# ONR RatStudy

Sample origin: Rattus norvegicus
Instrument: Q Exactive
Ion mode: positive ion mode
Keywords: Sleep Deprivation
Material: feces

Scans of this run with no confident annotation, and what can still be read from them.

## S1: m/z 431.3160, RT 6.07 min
LARGE (over 30%): [165.0912 [C10H13O2+]]
MEDIUM (10 to 30%): [119.0857 [C9H11+] 205.1225 [C13H17O2+] 151.0756 [C9H11O2+] 413.3778]
SMALL (up to 10%): [414.3492 166.0946 191.1068 [C12H15O2+] 135.0804 [C9H11O+] 149.0961 [C10H13O+] 203.1061 [C13H15O2+] 177.0914 [C11H13O2+] 81.0702 [C6H9+] 400.2964 109.1015 [C8H13+] 189.0912 [C12H13O2+] 83.0858 [C6H11+] 69.0703 164.0836 95.0858 97.0648 161.1328]
Result: Likely formula C27H42O4 ([M+H]+, ion C27H43O4+). Class: Prenol lipids. A better scan would help confirm this.
Chance of each structure for C27H42O4 [M+H]+: COC(=O)CCC(C)=CCCC(C)CCCC1(C)CCc2c(C)c(O)c(C)c(C)c2O1 (in silico) 0.08; Cc1c(C)c2c(c(C)c1OCCC(=O)O)CCC(C)(C=CCC(C)CCCC(C)C)O2 0.05; CCCCCCCC=CC1(C)CCc2c(C)c(OCCCCC(=O)O)c(C)c(C)c2O1 0.03; none of these 0.84

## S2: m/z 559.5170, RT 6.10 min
LARGE (over 30%): [559.5173 [precursor]]
MEDIUM (10 to 30%): [165.0907 [C10H13O2+]]
SMALL (up to 10%): [417.3850 95.0436 154.9675 71.0860 [C5H11+]]
Result: Tentatively N-[2-(hexadecanoylamino)ethyl]hexadecanamide, CCCCCCCCCCCCCCCC(=O)NCCNC(=O)CCCCCCCCCCCCCCC or a related isomer (C34H68N2O2, [M+Na]+). Class: Fatty Acyls. This ion alone may not settle the call.

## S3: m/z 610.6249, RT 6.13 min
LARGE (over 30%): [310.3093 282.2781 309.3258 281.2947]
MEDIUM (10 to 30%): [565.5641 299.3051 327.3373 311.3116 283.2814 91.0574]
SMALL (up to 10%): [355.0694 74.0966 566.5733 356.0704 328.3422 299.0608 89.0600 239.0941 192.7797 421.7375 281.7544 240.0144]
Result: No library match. Candidate ion formulas, none certain: C38H80N3O2+ (71% of fragment height). Small ions: 89.0600 C4H9O2+, 74.0966 C4H12N+.

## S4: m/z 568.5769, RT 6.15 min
LARGE (over 30%): [282.2778 [C18H36NO+] 281.2948 [C18H37N2+]]
MEDIUM (10 to 30%): [299.3050 [C18H39N2O+] 283.2821 537.5354 [C34H69N2O2+ (loss of CH5N)]]
SMALL (up to 10%): [538.5353 300.3077]
Result: Tentatively N-[2-(hexadecanoylamino)ethyl]heptadecanamide, CCCCCCCCCCCCCCCCC(=O)NCCNC(=O)CCCCCCCCCCCCCCC or a related isomer (C35H70N2O2, [M+NH4]+).
Chance of each structure for C35H70N2O2 [M+NH4]+: N-[2-(hexadecanoylamino)ethyl]heptadecanamide, CCCCCCCCCCCCCCCCC(=O)NCCNC(=O)CCCCCCCCCCCCCCC 0.60; none of these 0.40

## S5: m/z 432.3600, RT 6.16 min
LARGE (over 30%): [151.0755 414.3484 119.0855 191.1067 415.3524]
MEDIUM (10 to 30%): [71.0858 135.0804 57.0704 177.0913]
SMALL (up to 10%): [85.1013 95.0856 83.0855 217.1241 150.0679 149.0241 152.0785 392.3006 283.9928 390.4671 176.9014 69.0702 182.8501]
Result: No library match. Candidate ion formulas, none certain: C26H46N3O2+ (78% of fragment height). If right, neutral C26H45N3O2, [M+H]+. Assuming C26H46N3O2+: peaks explained: 414.3484 C26H44N3O+, 217.1241 C14H17O2+, 191.1067 C12H15O2+, 177.0913 C11H13O2+, 151.0755 C9H11O2+, 135.0804 C9H11O+, 119.0855 C9H11+, 95.0856 C7H11+, 85.1013 C6H13+, 83.0855 C6H11+, 71.0858 C5H11+, 57.0704 C4H9+. Neutral losses: H2O to 414.3484.

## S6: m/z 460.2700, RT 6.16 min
LARGE (over 30%): [119.0855 [C9H11+]]
MEDIUM (10 to 30%): [165.0912 [C10H13O2+] 135.0804 [C9H11O+]]
SMALL (up to 10%): [62.8955 112.9423]
Result: Best ion formula, uncertain: C26H38NO6+. A better scan would help confirm this.

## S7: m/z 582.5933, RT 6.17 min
LARGE (over 30%): [282.2782 [C18H36NO+] 281.2948 [C18H37N2+]]
MEDIUM (10 to 30%): [299.3051 [C18H39N2O+] 537.5356 [C34H69N2O2+ (loss of C2H7N)] 283.2820]
SMALL (up to 10%): [538.5383 300.3083]
Result: [M+NH4]+ of C36H72N2O2; probably N-[2-(hexadecanoylamino)ethyl]octadecanamide, CCCCCCCCCCCCCCCCCC(=O)NCCNC(=O)CCCCCCCCCCCCCCC or a near isomer.
Chance of each structure for C36H72N2O2 [M+NH4]+: N-[2-(hexadecanoylamino)ethyl]octadecanamide, CCCCCCCCCCCCCCCCCC(=O)NCCNC(=O)CCCCCCCCCCCCCCC 0.72; none of these 0.28

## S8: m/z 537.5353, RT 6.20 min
LARGE (over 30%): [282.2783 [C18H36NO+] 281.2947 [C18H37N2+]]
MEDIUM (10 to 30%): [299.3051 [C18H39N2O+] 283.2820]
SMALL (up to 10%): [537.5358 [precursor] 300.3085]
Result: Tentatively N-[2-(hexadecanoylamino)ethyl]hexadecanamide, CCCCCCCCCCCCCCCC(=O)NCCNC(=O)CCCCCCCCCCCCCCC or a related isomer (C34H68N2O2, [M+H]+). Class: Fatty Acyls.
Chance of each structure for C34H68N2O2 [M+H]+: N-[2-(hexadecanoylamino)ethyl]hexadecanamide, CCCCCCCCCCCCCCCC(=O)NCCNC(=O)CCCCCCCCCCCCCCC 0.68; none of these 0.32

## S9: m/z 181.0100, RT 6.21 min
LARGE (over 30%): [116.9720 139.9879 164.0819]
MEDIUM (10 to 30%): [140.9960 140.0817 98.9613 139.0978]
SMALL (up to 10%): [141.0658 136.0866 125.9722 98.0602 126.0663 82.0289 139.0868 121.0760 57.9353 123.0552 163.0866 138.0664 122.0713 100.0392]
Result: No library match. Formula: undetermined.

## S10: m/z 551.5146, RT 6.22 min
LARGE (over 30%): [282.2780 [C18H36NO+] 296.2563 295.2737 [C18H35N2O+]]
MEDIUM (10 to 30%): [281.2957 [C18H37N2+] 313.2838 [C18H37N2O2+] 297.2625 551.5143 [precursor]]
SMALL (up to 10%): [299.3053 [C18H39N2O+] 283.2799 381.2238 143.9830 396.2467 115.0727 90.0292]
Result: Best ion formula, uncertain: C34H67N2O3+.

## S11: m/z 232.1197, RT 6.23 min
LARGE (over 30%): [150.0663 [C7H8N3O+ (loss of C4H6N2)] 83.0606 [C4H7N2+ (loss of C7H7N3O)] 232.1199 [precursor]]
MEDIUM (10 to 30%): [148.0870 [C8H10N3+ (loss of C3H4N2O)] 130.0248 107.0604 [C6H7N2+ (loss of C5H7N3O)] 173.0307]
SMALL (up to 10%): [151.0703 190.0960 104.0456 149.0706 149.0903 191.0929 189.1133 82.0652 167.9624 87.0189 123.9721 124.0870]
Result: Likely formula C11H13N5O ([M+H]+, ion C11H14N5O+).

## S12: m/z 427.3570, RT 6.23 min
LARGE (over 30%): [165.0912 [C10H13O2+]]
MEDIUM (10 to 30%): [69.0703 [C5H9+] 166.0941]
SMALL (up to 10%): [205.1228 [C13H17O2+] 427.3587 [precursor] 83.0858 [C6H11+] 149.0961 [C10H13O+] 97.1013 [C7H13+] 95.0857 [C7H11+] 81.0701 [C6H9+] 177.0917 [C11H13O2+] 57.0705 [C4H9+] 191.1067 [C12H15O2+] 55.0548 163.1116 189.0908 203.1077 71.0860 109.1014 219.1386]
Result: Likely formula C29H46O2 ([M+H]+, ion C29H47O2+). Class: Prenol lipids.
Chance of each structure for C29H46O2 [M+H]+: CC(C)=CCCC(C)=CCCC(C)CCCC1(C)CCc2c(C)c(O)c(C)c(C)c2O1 0.49; none of these 0.51

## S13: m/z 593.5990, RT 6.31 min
LARGE (over 30%): [310.3091 [C20H40NO+] 309.3264 [C20H41N2+] 311.3122]
MEDIUM (10 to 30%): [327.3376 [C20H43N2O+]]
SMALL (up to 10%): [354.9784 161.1969]
Result: [M+H]+ of C38H76N2O2; probably CCCCCCCCCCCCCCCCCC(=O)NCCNC(=O)CCCCCCCCCCCCCCCCC or a near isomer. Class: Fatty Acyls.
Chance of each structure for C38H76N2O2 [M+H]+: CCCCCCCCCCCCCCCCCC(=O)NCCNC(=O)CCCCCCCCCCCCCCCCC 0.75; none of these 0.25

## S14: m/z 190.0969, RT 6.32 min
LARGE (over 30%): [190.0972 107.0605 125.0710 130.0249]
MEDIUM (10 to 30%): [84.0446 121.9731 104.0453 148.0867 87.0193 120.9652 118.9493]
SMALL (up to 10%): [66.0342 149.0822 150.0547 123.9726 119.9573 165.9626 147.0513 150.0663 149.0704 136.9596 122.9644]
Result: Likely formula C10H11N3O ([M+H]+, ion C10H12N3O+).

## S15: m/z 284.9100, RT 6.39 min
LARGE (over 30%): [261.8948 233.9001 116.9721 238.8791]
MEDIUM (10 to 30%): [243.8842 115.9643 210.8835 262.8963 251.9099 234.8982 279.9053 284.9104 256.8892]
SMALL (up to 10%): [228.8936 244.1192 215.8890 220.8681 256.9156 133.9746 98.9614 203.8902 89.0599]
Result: Likely inorganic or metal-containing ion.

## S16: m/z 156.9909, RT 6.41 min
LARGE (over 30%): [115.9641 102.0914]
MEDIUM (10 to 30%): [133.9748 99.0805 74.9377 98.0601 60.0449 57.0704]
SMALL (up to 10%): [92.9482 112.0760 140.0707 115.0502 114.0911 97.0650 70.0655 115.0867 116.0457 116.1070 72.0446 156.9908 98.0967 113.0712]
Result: Likely inorganic or metal-containing ion. A better scan would help confirm this.

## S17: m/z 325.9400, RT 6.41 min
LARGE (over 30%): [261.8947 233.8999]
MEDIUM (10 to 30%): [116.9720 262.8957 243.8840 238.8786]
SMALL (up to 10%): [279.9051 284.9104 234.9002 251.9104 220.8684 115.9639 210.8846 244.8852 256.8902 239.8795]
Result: Likely inorganic or metal-containing ion.

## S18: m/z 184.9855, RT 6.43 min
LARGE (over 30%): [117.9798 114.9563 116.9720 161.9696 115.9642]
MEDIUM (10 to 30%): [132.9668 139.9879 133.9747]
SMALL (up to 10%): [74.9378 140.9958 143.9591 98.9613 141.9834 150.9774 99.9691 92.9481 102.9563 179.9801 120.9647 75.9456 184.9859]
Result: Likely inorganic or metal-containing ion.

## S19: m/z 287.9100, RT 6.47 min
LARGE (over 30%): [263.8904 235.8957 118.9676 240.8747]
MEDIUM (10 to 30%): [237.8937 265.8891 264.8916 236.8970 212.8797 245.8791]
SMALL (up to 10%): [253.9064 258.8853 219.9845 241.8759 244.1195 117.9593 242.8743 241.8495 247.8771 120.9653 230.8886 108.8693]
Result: Likely inorganic or metal-containing ion.

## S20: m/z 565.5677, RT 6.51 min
LARGE (over 30%): [310.3093 [C20H40NO+] 282.2785 [C18H36NO+] 281.2950 [C18H37N2+]]
MEDIUM (10 to 30%): [309.3256 [C20H41N2+] 299.3061 [C18H39N2O+] 327.3369 [C20H43N2O+] 283.2827 311.3138]
SMALL (up to 10%): [565.5652 [precursor] 59.0497 300.3101]
Result: [M+H]+ of C36H72N2O2; probably N-[2-(hexadecanoylamino)ethyl]octadecanamide, CCCCCCCCCCCCCCCCCC(=O)NCCNC(=O)CCCCCCCCCCCCCCC or a near isomer. Class: Fatty Acyls.
Chance of each structure for C36H72N2O2 [M+H]+: N-[2-(hexadecanoylamino)ethyl]octadecanamide, CCCCCCCCCCCCCCCCCC(=O)NCCNC(=O)CCCCCCCCCCCCCCC 0.73; none of these 0.27

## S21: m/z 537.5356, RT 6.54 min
LARGE (over 30%): [282.2783 [C18H36NO+] 281.2950 [C18H37N2+]]
MEDIUM (10 to 30%): [299.3054 [C18H39N2O+] 283.2825]
SMALL (up to 10%): [299.0621 300.3081 537.5351 [precursor]]
Result: Tentatively N-[2-(hexadecanoylamino)ethyl]hexadecanamide, CCCCCCCCCCCCCCCC(=O)NCCNC(=O)CCCCCCCCCCCCCCC or a related isomer (C34H68N2O2, [M+H]+). Class: Fatty Acyls.
Chance of each structure for C34H68N2O2 [M+H]+: N-[2-(hexadecanoylamino)ethyl]hexadecanamide, CCCCCCCCCCCCCCCC(=O)NCCNC(=O)CCCCCCCCCCCCCCC 0.68; none of these 0.32

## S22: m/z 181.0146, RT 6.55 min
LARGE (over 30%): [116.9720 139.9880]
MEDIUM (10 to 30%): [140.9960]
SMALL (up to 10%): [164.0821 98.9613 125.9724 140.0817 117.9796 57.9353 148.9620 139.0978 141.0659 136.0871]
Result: Reads as nickel adduct ion (NiC6H9N3+).
